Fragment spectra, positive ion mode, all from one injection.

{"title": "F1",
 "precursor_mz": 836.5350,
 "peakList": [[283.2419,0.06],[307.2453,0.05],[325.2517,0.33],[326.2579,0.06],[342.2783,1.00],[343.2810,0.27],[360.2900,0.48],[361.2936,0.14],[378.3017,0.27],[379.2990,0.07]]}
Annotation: Tentative composition C48H76NaO10+. The selected precursor is its M+1 isotope peak. Eluted at 4.8 min.

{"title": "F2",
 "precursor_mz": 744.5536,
 "peakList": [[184.0749,1.00,"C12H10NO+"],[185.0786,0.05],[265.2520,0.04,"C18H33O+"],[306.2674,0.07],[603.5208,0.36],[604.4750,0.08],[604.5342,0.16],[605.5432,0.05]]}
Annotation: Tentative composition C41H79NO8P+. Class: Glycerophospholipids. Eluted at 8.6 min.

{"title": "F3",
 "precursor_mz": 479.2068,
 "peakList": [[126.0269,0.46],[135.1203,0.27],[147.1189,0.27,"C8H19S+"],[159.1240,0.25],[171.0837,0.24,"C9H15OS+"],[199.1502,0.29,"C12H23S+"],[201.1621,0.27],[208.0659,0.28],[213.1660,0.26,"C13H25S+"],[215.1804,0.60],[227.1779,0.25],[229.1599,0.26],[255.2100,0.66],[309.2567,0.52],[337.2498,0.47,"C22H34NaO+ (CH2O6S lost)"],[381.2384,1.00,"C23H34NaO3+ (H2O4S lost)"],[426.2980,0.78],[444.3087,0.80]]}
Annotation: Tentative composition C23H36NaO7S+. This ion alone may not settle the call. Eluted at 4.7 min.

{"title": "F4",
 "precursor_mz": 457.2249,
 "peakList": [[135.1205,0.10],[145.1023,0.15,"C11H13+"],[147.1204,0.09,"C8H19S+"],[161.1351,0.11,"C9H21S+"],[185.1344,0.10,"C11H21S+"],[199.1498,0.11,"C12H23S+"],[213.1631,0.13,"C16H21+"],[233.1566,0.12,"C12H25O2S+"],[271.2082,0.12,"C16H31OS+ (C7H6O6 lost)"],[281.2219,0.11],[295.2434,0.09],[305.2291,0.11],[323.2366,0.54,"C20H35OS+ (C3H2O6 lost)"],[325.2482,0.12],[341.2476,1.00,"C20H37O2S+ (C3O5 lost)"],[342.2519,0.30],[343.2494,0.09],[359.2600,0.18,"C23H35O3+ (H2O4S lost)"]]}
Annotation: C23H37O7S+; most likely C23H36O7S as [M+H]+. No structure assigned. Class: Steroids and steroid derivatives. Eluted at 4.8 min.

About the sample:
Source given for the study: animalia
Mass spectrometer: maXis
Preparation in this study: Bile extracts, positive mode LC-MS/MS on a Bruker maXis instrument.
Method: positive mode LC-MS/MS, maXis
Material: bile
Dataset: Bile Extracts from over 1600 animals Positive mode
